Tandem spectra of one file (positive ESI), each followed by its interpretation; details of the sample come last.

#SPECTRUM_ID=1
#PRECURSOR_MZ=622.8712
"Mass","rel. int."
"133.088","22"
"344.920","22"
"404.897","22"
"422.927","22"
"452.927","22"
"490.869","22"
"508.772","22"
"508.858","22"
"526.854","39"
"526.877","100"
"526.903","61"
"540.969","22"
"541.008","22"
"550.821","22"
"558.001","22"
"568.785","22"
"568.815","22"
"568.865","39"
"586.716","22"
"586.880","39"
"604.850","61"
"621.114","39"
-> Reads as inorganic or metal-containing ion. (p = 0.65) The spectrum may be mixed. Observed at 9.9 min.

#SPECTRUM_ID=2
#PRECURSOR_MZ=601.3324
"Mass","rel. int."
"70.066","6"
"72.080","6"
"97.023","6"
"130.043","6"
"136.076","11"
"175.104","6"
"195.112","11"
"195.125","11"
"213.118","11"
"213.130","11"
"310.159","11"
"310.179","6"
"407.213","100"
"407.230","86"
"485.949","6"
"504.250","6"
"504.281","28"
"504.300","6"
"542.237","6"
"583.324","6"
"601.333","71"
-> Small ions: 72.080 C4H10N+, 70.066 C4H8N+. Observed at 8.1 min.

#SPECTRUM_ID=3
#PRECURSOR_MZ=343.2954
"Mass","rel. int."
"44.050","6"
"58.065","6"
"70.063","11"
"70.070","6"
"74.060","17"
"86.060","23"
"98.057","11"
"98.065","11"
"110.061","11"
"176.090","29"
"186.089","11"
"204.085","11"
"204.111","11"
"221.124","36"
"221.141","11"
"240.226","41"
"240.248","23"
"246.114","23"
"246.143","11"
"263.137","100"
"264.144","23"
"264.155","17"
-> Small ions: 110.061 C6H8NO+, 86.060 C4H8NO+, 74.060 C3H8NO+, 58.065 C3H8N+, 44.050 C2H6N+. Observed at 9.6 min.

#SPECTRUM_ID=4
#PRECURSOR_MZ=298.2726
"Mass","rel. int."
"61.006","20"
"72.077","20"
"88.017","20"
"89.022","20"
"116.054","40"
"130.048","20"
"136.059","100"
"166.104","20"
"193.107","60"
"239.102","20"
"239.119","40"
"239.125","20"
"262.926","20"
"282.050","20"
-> Best ion formula, uncertain: C18H36NO2+. This scan alone may not settle the call. Some main peaks are unassigned, so the spectrum may be mixed. The spectrum may be mixed. Observed at 9.8 min.

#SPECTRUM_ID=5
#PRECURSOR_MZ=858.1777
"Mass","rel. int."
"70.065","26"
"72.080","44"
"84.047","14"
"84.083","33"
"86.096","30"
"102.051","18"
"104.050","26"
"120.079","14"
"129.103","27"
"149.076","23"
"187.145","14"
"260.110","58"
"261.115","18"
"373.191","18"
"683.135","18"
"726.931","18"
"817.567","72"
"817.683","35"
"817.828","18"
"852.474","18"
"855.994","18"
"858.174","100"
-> Small ions: 104.050 C7H6N+, 86.096 C5H12N+, 72.080 C4H10N+, 70.065 C4H8N+. Possible markers: 86.096 (leucine or isoleucine immonium), 70.065 (proline immonium). Observed at 8.7 min.

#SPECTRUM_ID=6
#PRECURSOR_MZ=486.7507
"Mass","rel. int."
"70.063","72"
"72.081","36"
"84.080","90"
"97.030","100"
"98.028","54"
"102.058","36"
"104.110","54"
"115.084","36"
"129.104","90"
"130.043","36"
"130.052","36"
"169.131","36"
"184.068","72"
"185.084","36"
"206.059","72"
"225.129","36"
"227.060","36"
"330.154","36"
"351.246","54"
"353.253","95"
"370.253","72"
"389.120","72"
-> Small ions: 84.080 C5H10N+, 72.081 C4H10N+. Possible markers: 84.080 (lysine or pipecolate immonium). The spectrum may be mixed. Observed at 8.2 min.

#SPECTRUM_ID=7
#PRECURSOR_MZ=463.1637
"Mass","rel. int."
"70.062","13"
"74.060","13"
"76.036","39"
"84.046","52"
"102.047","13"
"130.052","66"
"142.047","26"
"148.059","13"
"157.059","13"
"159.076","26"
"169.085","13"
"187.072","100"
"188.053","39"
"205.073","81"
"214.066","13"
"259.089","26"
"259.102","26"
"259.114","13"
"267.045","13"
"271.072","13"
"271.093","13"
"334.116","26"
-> Small ions: 84.046 C4H6NO+, 74.060 C3H8NO+. Possible markers: 84.046 (glutamate or glutamine fragment). Tentative formulas, best first: C21H27N4O6S+ (84% of fragment height). Observed at 8.1 min.

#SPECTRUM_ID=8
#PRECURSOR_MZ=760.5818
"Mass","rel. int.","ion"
"73.043","33",""
"184.059","33","C8H10NO4+"
"184.076","100","C12H10NO+"
"505.086","33",""
"724.836","67",""
"760.575","33",""
-> C42H83NO8P+; most likely C42H82NO8P as [M+H]+. No structure assigned. (p = 0.81) The spectrum may be mixed. Observed at 9.7 min.

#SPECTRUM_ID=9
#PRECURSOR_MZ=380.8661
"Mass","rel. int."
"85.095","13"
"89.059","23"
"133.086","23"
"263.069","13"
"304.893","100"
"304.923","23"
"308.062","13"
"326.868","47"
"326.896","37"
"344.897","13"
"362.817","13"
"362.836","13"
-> Reads as inorganic or metal-containing ion. (p = 0.65). Observed at 9.9 min.

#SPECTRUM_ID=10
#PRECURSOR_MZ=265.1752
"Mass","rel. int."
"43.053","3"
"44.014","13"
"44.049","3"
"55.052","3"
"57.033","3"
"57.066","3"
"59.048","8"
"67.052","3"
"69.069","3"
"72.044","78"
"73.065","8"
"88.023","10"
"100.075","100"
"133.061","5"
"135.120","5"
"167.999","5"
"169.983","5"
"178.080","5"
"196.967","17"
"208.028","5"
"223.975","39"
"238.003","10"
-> Small ions: 72.044 C3H6NO+, 59.048 C3H7O+. The spectrum may be mixed. Observed at 11.0 min.

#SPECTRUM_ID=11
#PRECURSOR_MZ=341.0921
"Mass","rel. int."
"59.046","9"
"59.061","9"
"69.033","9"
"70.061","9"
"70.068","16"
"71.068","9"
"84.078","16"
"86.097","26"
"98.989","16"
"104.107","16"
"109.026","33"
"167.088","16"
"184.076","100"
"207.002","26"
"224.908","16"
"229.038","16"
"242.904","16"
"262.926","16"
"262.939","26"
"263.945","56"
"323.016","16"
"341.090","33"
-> Small ions: 104.107 C5H14NO+, 86.097 C5H12N+, 59.061 C2H7N2+. Possible markers: 104.107 (choline), 86.097 (leucine or isoleucine immonium). The spectrum may be mixed. Observed at 9.0 min.

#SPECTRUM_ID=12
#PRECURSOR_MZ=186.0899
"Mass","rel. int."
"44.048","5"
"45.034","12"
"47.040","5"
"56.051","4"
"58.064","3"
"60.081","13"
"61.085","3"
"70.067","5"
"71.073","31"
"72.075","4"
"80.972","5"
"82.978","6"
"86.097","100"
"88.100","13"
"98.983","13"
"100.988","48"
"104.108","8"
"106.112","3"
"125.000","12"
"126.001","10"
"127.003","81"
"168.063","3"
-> Small ions: 86.097 C5H12N+, 60.081 C3H10N+, 45.034 C2H5O+. Observed at 8.2 min.

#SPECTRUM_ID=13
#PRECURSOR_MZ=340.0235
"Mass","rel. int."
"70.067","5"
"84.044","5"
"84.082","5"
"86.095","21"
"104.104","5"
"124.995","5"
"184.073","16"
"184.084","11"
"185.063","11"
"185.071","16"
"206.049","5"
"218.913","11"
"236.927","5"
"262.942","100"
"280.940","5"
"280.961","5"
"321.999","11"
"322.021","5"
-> Small ions: 84.082 C5H10N+, 84.044 C4H6NO+. Observed at 8.8 min.

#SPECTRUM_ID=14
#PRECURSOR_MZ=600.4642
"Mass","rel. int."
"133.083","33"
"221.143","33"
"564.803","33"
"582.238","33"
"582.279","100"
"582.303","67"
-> Best ion formula, uncertain: C30H66NO10+. Some main peaks are unassigned, so the spectrum may be mixed. The spectrum may be mixed. Observed at 9.7 min.

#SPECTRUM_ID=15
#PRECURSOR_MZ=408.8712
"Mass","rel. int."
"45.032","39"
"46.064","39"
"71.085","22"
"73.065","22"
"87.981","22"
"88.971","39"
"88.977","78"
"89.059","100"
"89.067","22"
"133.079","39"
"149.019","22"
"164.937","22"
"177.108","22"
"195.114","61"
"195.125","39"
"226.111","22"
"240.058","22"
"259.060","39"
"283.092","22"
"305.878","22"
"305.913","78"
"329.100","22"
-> Small ions: 89.059 C4H9O2+, 71.085 C5H11+, 46.064 C2H8N+, 45.032 C2H5O+. Possible markers: 89.059 (polyethylene glycol unit). Observed at 10.0 min.

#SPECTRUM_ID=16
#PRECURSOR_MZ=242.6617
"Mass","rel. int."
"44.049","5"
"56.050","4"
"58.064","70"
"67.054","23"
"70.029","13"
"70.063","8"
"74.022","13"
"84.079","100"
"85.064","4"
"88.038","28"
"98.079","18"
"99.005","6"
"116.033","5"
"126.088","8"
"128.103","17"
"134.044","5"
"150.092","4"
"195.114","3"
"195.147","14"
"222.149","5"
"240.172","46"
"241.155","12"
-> Not annotated. Observed at 8.2 min.

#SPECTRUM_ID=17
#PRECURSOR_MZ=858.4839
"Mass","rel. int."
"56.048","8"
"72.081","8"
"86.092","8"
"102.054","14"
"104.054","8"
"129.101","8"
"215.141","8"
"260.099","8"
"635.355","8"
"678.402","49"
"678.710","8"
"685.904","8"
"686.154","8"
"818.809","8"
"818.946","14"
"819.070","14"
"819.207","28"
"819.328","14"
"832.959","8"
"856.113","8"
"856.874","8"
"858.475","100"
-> Small ions: 102.054 C4H8NO2+, 72.081 C4H10N+. The spectrum may be mixed. Observed at 8.9 min.

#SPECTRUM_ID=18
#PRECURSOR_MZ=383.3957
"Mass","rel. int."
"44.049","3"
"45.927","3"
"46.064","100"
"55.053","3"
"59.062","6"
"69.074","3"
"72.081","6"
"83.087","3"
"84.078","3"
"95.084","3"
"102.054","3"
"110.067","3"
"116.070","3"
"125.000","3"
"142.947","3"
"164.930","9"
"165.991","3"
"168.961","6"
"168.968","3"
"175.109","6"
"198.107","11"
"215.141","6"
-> Small ions: 72.081 C4H10N+, 46.064 C2H8N+. Observed at 9.6 min.

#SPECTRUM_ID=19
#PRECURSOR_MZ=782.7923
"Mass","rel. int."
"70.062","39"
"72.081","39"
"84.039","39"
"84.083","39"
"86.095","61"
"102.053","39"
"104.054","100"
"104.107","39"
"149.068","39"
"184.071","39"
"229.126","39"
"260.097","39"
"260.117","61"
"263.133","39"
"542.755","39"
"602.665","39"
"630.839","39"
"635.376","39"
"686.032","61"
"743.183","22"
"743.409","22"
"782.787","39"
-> Small ions: 104.107 C5H14NO+, 72.081 C4H10N+. Possible markers: 104.107 (choline). The spectrum may be mixed. Observed at 8.8 min.

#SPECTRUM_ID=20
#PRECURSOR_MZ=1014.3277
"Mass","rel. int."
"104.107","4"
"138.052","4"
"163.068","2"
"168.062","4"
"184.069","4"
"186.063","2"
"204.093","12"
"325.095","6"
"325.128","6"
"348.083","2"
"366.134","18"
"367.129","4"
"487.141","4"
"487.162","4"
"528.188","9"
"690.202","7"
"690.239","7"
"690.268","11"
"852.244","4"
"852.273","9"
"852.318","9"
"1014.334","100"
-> Precursor loses C6H10O5 to 852.273. Small ions: 104.107 C5H14NO+. Possible markers: 104.107 (choline). Observed at 8.6 min.

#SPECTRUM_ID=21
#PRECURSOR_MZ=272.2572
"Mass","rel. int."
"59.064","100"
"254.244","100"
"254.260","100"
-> Best ion formula, uncertain: C16H34NO2+. This scan alone may not settle the call. Some main peaks are unassigned, so the spectrum may be mixed. The spectrum may be mixed. Observed at 9.8 min.

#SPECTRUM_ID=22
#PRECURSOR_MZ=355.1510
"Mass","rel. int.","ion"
"58.066","43","C3H8N+"
"61.012","9",""
"70.062","9",""
"70.068","5",""
"86.091","5",""
"97.029","49","C5H5O2+"
"97.996","9",""
"98.003","9",""
"98.980","23",""
"136.059","100",""
"145.027","5","C9H5O2+"
"150.076","5","C6H8N5+"
"163.041","5",""
"178.940","5",""
"178.953","9",""
"184.067","9",""
"184.084","5",""
"185.075","9","C8H13N2OS+"
"186.076","9","C9H8N5+"
"239.915","14",""
"239.932","14",""
"250.096","70","C7H16N5O3S+"
-> [M]+ of C14H23N6O3S; a weak lead is S-Adenosylmethioninamine, C[S+](CCCN)CC1OC(n2cnc3c(N)ncnc32)C(O)C1O or something close to it. Class: 5'-deoxyribonucleosides. (p = 0.52). Observed at 8.5 min.
Candidates for C14H23N6O3S [M]+, with the chance of each: S-Adenosylmethioninamine, C[S+](CCCN)CC1OC(n2cnc3c(N)ncnc32)C(O)C1O (46%) | something else (54%)

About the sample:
Species: Homo sapiens
MS platform: ABI Sciex 6600 TripleTOF
Genotype: wild type
Strain: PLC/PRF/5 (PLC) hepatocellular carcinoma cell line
Material: Cultured cells
Run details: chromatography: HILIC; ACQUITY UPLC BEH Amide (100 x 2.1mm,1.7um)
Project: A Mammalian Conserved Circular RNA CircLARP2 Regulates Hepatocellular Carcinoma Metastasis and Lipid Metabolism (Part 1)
